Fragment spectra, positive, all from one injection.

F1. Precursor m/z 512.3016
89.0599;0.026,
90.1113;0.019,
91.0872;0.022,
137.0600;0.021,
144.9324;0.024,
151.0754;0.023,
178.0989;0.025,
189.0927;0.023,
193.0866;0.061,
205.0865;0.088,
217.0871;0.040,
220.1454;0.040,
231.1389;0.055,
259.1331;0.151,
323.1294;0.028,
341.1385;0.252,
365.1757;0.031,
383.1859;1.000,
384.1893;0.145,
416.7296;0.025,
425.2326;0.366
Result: Likely formula C30H38O6 ([M+NH4]+, ion C30H42NO6+). This scan alone may not settle the call. Confidence 0.83. Observed at 314 s.
Fragment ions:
  425.2326 C26H33O5+ (loss of C4H9NO)
  383.1859 C23H27O5+ (loss of C7H15NO)
  341.1385 C20H21O5+ (loss of C10H21NO)
  259.1331 C16H19O3+
  231.1389 C15H19O2+
  217.0871 C13H13O3+
  205.0865 C12H13O3+
  193.0866 C11H13O3+

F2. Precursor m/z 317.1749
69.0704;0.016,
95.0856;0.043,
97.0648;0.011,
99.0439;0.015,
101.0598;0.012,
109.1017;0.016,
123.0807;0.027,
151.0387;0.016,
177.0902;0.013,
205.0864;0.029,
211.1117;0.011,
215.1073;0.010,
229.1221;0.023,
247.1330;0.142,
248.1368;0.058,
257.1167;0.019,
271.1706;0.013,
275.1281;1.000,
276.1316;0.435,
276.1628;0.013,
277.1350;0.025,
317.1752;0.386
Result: Likely formula C19H24O4 ([M+H]+, ion C19H25O4+). Confidence 0.80. Observed at 312 s.
Fragment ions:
  317.1752 precursor
  275.1281 C16H19O4+ (loss of C3H6)
  247.1330 C15H19O3+ (loss of C4H6O)
  95.0856 C7H11+

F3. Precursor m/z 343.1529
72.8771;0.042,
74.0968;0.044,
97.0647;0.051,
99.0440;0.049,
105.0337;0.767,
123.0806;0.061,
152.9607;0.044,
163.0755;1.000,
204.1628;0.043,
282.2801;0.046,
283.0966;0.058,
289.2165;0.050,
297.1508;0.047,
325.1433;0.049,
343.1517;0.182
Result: [M+H]+ of C20H22O5; best candidate, uncertain: Di(propylene glycol) dibenzoate, CC(COCC(C)OC(=O)c1ccccc1)OC(=O)c1ccccc1. Confidence 0.58. Observed at 322 s.
Fragment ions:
  343.1517 precursor
  325.1433 C20H21O4+ (loss of H2O)
  283.0966 C17H15O4+ (loss of C3H8O)
  163.0755 C10H11O2+ (loss of C10H12O3)
  105.0337 C7H5O+
  99.0440 C5H7O2+
  97.0647 C6H9O+
Chance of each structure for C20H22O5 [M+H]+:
  Di(propylene glycol) dibenzoate, CC(COCC(C)OC(=O)c1ccccc1)OC(=O)c1ccccc1 (0.58)
  2-(2-benzoyloxypropoxy)propyl benzoate, CC(COC(=O)c1ccccc1)OCC(C)OC(=O)c1ccccc1 (0.11)
  3-(3-benzoyloxypropoxy)propyl benzoate, O=C(OCCCOCCCOC(=O)c1ccccc1)c1ccccc1 (0.10)
  2-(1-benzoyloxypropan-2-yloxy)propyl benzoate, CC(COC(=O)c1ccccc1)OC(C)COC(=O)c1ccccc1 (0.09)
  none of these (0.12)

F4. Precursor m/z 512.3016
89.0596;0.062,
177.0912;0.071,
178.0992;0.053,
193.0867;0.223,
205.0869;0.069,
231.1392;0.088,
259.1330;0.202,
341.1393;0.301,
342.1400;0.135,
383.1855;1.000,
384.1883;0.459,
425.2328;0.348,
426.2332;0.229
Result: Likely formula C30H38O6 ([M+NH4]+, ion C30H42NO6+). This scan alone may not settle the call. Confidence 0.84. Observed at 315 s.
Fragment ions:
  425.2328 C26H33O5+ (loss of C4H9NO)
  383.1855 C23H27O5+ (loss of C7H15NO)
  341.1393 C20H21O5+ (loss of C10H21NO)
  259.1330 C16H19O3+
  231.1392 C15H19O2+
  205.0869 C12H13O3+
  193.0867 C11H13O3+
  177.0912 C11H13O2+

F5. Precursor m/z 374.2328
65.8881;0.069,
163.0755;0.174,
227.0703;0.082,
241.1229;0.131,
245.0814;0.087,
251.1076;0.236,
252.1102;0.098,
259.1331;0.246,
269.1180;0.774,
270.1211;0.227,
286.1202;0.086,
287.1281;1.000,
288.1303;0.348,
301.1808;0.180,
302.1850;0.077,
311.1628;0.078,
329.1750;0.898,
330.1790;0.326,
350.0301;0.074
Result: Precursor loses C2H7N to 329.1750. Tentative formulas, best first: C22H32NO4+ 0.35. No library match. Observed at 320 s.

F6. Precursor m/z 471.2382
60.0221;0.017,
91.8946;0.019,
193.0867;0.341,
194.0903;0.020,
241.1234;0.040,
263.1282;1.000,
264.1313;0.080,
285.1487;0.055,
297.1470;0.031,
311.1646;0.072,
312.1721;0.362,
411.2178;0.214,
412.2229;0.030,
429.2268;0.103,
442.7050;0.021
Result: Tentative composition C27H35O7+. Confidence 0.54. Observed at 322 s.
Fragment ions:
  429.2268 C25H33O6+ (loss of C2H2O)
  411.2178 C25H31O5+ (loss of C2H4O2)
  312.1721 C20H24O3+•
  311.1646 C20H23O3+ (loss of C7H12O4)
  285.1487 C18H21O3+ (loss of C9H14O4)
  263.1282 C15H19O4+
  193.0867 C11H13O3+

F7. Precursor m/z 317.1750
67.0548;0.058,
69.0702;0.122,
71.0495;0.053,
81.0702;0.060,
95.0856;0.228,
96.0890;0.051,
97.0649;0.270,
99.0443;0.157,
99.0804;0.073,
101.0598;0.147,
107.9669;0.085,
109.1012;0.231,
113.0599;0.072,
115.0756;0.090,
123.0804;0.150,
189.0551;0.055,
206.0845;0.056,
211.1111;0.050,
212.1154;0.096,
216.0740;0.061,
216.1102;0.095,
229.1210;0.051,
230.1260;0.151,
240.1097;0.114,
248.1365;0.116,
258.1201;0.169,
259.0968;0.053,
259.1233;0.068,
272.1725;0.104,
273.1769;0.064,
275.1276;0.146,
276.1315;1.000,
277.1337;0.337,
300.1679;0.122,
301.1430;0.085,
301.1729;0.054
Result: Ion formula C19H25O4+; adduct and structure open. This scan alone may not settle the call. Some main peaks are unassigned, so the spectrum may be mixed. Observed at 313 s.

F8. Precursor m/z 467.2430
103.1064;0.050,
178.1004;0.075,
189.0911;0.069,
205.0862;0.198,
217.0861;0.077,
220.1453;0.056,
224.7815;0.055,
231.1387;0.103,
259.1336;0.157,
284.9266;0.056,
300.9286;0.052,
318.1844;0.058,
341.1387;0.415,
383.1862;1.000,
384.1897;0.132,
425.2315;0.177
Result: Likely formula C28H34O6 ([M+H]+, ion C28H35O6+). Confidence 0.86. Observed at 315 s.
Fragment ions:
  383.1862 C23H27O5+ (loss of C5H8O)
  341.1387 C20H21O5+ (loss of C8H14O)
  259.1336 C16H19O3+
  231.1387 C15H19O2+
  217.0861 C13H13O3+
  205.0862 C12H13O3+
  189.0911 C12H13O2+

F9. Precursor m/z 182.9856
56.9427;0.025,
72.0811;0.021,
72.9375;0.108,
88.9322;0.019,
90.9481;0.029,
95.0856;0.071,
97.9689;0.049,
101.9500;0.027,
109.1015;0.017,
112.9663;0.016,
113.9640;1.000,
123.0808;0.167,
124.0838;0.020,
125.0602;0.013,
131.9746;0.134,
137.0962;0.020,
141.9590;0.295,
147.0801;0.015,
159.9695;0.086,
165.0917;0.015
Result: Likely inorganic or metal-containing ion. Confidence 0.80. Observed at 312 s.

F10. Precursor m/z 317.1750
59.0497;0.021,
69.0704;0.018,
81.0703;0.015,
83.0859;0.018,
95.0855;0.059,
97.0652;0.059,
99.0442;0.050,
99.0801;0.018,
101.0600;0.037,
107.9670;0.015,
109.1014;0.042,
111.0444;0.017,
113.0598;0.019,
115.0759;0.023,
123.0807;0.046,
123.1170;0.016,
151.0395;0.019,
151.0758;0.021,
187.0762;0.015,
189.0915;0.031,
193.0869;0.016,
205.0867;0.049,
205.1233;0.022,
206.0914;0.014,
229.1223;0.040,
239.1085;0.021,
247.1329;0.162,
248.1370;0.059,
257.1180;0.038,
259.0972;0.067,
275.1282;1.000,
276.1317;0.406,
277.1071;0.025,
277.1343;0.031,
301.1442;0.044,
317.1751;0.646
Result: Likely formula C19H24O4 ([M+H]+, ion C19H25O4+). Confidence 0.78. Observed at 310 s.
Fragment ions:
  317.1751 precursor
  301.1442 C18H21O4+ (loss of CH4)
  275.1282 C16H19O4+ (loss of C3H6)
  259.0972 C15H15O4+ (loss of C4H10)
  247.1329 C15H19O3+ (loss of C4H6O)
  205.0867 C12H13O3+ (loss of C7H12O)
  109.1014 C8H13+
  99.0442 C5H7O2+
  97.0652 C6H9O+
  95.0855 C7H11+

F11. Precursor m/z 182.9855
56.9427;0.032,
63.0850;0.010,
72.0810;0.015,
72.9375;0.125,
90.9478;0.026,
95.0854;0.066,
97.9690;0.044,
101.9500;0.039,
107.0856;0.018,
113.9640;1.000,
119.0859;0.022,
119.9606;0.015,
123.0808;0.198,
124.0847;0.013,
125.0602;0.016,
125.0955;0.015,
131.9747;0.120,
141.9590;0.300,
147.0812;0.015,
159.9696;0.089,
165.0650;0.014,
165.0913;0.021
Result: Likely inorganic or metal-containing ion. Confidence 0.80. Observed at 322 s.

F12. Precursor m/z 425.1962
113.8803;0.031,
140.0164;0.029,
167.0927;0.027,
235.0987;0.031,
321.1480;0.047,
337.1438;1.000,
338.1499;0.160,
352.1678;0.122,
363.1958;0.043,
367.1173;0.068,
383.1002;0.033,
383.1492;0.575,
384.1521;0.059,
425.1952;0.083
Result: Tentative composition C25H29O6+. Confidence 0.62. Observed at 316 s.
Fragment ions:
  425.1952 precursor
  383.1492 C22H23O6+ (loss of C3H6)
  367.1173 C21H19O6+ (loss of C4H10)
  363.1958 C24H27O3+ (loss of CH2O3)
  352.1678 C22H24O4+•
  337.1438 C21H21O4+ (loss of C4H8O2)
  321.1480 C21H21O3+ (loss of C4H8O3)

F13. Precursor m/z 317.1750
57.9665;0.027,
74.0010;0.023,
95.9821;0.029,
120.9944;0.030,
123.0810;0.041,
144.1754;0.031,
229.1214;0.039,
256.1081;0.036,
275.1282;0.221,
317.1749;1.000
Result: Tentative composition C19H25O4+. Confidence 0.65. Observed at 315 s.
Fragment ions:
  317.1749 precursor
  275.1282 C16H19O4+ (loss of C3H6)
Chance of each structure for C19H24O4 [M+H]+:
  C=CC=C(C=CC(C)c1cc(C=O)c(O)c(OC)c1)OCCC (0.08)
  CCOC(=O)CC1CC(=O)C(c2c(C)cc(C)cc2C)=C1OC (0.03)
  none of these (0.89)

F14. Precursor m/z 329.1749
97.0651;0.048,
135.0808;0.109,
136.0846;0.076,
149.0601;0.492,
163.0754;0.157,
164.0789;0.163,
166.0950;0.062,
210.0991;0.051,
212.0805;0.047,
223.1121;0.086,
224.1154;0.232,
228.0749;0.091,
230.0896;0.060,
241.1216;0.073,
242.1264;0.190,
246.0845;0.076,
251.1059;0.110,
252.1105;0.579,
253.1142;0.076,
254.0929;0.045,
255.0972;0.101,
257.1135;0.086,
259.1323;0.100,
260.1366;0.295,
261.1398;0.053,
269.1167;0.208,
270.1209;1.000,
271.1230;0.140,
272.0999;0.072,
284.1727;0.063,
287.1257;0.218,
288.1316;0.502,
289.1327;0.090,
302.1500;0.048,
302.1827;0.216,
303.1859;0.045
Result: Tentative composition C20H25O4+. Some main peaks are unassigned, so the spectrum may be mixed. Observed at 321 s.

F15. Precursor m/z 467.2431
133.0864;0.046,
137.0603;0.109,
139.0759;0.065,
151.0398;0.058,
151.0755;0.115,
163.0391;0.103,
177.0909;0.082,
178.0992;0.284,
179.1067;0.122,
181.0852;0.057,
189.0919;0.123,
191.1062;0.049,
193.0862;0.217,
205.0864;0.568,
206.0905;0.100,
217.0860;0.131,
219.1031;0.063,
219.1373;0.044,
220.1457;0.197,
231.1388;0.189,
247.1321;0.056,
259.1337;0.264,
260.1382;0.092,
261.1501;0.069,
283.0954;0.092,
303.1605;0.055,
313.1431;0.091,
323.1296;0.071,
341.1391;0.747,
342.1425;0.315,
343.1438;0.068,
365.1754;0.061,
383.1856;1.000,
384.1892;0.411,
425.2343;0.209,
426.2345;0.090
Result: Likely formula C28H34O6 ([M+H]+, ion C28H35O6+). Confidence 0.86. Observed at 319 s.
Fragment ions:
  425.2343 C26H33O5+ (loss of C2H2O)
  383.1856 C23H27O5+ (loss of C5H8O)
  365.1754 C23H25O4+ (loss of C5H10O2)
  341.1391 C20H21O5+ (loss of C8H14O)
  323.1296 C20H19O4+ (loss of C8H16O2)
  313.1431 C19H21O4+ (loss of C9H14O2)
  303.1605 C18H23O4+ (loss of C10H12O2)
  261.1501 C16H21O3+
  259.1337 C16H19O3+
  231.1388 C15H19O2+
  220.1457 C14H20O2+•
  219.1031 C13H15O3+
  217.0860 C13H13O3+
  205.0864 C12H13O3+
  193.0862 C11H13O3+
  191.1062 C12H15O2+
  189.0919 C12H13O2+
  179.1067 C11H15O2+
  178.0992 C11H14O2+•
  177.0909 C11H13O2+
  163.0391 C9H7O3+
  151.0755 C9H11O2+
  151.0398 C8H7O3+
  139.0759 C8H11O2+
  137.0603 C8H9O2+

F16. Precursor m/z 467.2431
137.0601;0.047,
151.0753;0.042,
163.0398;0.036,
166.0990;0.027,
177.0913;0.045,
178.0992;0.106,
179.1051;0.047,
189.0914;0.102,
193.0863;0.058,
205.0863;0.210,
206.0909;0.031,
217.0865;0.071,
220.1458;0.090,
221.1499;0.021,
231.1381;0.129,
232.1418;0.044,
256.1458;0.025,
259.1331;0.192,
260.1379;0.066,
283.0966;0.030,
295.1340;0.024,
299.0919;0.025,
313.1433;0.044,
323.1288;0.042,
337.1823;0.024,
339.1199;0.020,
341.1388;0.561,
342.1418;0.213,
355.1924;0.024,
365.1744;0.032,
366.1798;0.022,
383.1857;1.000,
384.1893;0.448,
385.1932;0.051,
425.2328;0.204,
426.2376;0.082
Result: Likely formula C28H34O6 ([M+H]+, ion C28H35O6+). Confidence 0.87. Observed at 314 s.
Fragment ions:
  425.2328 C26H33O5+ (loss of C2H2O)
  383.1857 C23H27O5+ (loss of C5H8O)
  341.1388 C20H21O5+ (loss of C8H14O)
  323.1288 C20H19O4+ (loss of C8H16O2)
  313.1433 C19H21O4+ (loss of C9H14O2)
  259.1331 C16H19O3+
  231.1381 C15H19O2+
  217.0865 C13H13O3+
  205.0863 C12H13O3+
  193.0863 C11H13O3+
  189.0914 C12H13O2+
  178.0992 C11H14O2+•
  177.0913 C11H13O2+
  151.0753 C9H11O2+
  137.0601 C8H9O2+

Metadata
Organism: Homo sapiens
Mass spectrometer: Q Exactive
Method: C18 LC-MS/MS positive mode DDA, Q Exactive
Treatment: peroxymonosulfate bleaching
Material: tooth crown (enamel and dentin)
Study: phase 3 300 human teeth samples
